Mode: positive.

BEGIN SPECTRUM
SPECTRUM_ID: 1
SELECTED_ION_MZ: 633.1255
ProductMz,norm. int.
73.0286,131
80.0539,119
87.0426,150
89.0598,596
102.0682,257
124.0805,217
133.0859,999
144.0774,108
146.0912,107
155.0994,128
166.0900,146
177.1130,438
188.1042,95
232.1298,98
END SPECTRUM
Small ions: 133.0859 C6H13O3+, 89.0598 C4H9O2+, 73.0286 C3H5O2+. Commonly read as 133.0859 (polyethylene glycol unit), 89.0598 (polyethylene glycol unit), though other structures fit. Eluted at 5.2 min.

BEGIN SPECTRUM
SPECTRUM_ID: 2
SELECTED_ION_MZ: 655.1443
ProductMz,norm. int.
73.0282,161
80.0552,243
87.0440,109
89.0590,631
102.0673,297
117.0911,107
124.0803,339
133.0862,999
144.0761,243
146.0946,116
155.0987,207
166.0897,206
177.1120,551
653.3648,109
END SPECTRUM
Small ions: 144.0761 C5H10N3O2+, 133.0862 C6H13O3+, 89.0590 C4H9O2+. Commonly read as 133.0862 (polyethylene glycol unit), 89.0590 (polyethylene glycol unit), though other structures fit. Eluted at 5.2 min.

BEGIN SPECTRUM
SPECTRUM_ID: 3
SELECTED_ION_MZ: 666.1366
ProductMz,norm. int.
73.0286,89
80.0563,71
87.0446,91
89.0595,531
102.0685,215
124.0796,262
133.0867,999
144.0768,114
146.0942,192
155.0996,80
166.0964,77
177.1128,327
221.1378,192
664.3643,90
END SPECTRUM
Small ions: 144.0768 C5H10N3O2+, 133.0867 C6H13O3+, 89.0595 C4H9O2+. Commonly read as 133.0867 (polyethylene glycol unit), 89.0595 (polyethylene glycol unit), though other structures fit. Eluted at 5.2 min.

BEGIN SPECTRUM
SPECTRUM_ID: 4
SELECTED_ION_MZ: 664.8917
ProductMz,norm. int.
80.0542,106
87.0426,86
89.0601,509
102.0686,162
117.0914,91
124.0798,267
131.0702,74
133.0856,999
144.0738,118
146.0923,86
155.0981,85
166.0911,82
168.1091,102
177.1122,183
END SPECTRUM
Small ions: 146.0923 C5H12N3O2+, 117.0914 C6H13O2+, 89.0601 C4H9O2+. Commonly read as 89.0601 (polyethylene glycol unit), though other structures fit. Eluted at 5.2 min.

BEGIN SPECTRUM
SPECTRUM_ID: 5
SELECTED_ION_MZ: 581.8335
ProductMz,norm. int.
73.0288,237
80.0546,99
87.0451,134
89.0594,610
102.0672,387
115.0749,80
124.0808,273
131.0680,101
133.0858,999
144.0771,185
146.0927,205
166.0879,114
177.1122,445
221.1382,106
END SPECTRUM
Small ions: 133.0858 C6H13O3+, 89.0594 C4H9O2+, 73.0288 C3H5O2+. Commonly read as 133.0858 (polyethylene glycol unit), 89.0594 (polyethylene glycol unit), though other structures fit. Eluted at 5.4 min.

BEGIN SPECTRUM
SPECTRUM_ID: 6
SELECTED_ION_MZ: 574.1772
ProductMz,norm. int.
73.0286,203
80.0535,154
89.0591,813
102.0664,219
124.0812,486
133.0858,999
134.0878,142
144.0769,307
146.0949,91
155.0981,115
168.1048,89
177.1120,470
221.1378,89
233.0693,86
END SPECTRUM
Small ions: 144.0769 C5H10N3O2+, 89.0591 C4H9O2+, 73.0286 C3H5O2+. Commonly read as 89.0591 (polyethylene glycol unit), though other structures fit. Eluted at 5.4 min.

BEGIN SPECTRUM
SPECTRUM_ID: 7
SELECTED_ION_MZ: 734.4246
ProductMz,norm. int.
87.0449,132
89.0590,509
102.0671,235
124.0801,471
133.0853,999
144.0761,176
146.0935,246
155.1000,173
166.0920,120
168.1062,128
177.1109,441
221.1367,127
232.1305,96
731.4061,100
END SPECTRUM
Small ions: 144.0761 C5H10N3O2+, 89.0590 C4H9O2+. Commonly read as 89.0590 (polyethylene glycol unit), though other structures fit. Eluted at 5.4 min.

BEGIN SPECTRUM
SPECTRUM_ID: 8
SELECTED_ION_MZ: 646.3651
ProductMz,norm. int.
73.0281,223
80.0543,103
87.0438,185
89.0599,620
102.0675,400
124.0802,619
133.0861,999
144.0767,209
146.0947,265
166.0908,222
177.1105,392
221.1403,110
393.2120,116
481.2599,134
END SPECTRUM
Small ions: 133.0861 C6H13O3+, 89.0599 C4H9O2+, 73.0281 C3H5O2+. Commonly read as 133.0861 (polyethylene glycol unit), 89.0599 (polyethylene glycol unit), though other structures fit. Eluted at 5.4 min.

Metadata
MS platform: maXis
Sample: run type: standard; method: C18 positive ESI maXis; material: standard mix
Study: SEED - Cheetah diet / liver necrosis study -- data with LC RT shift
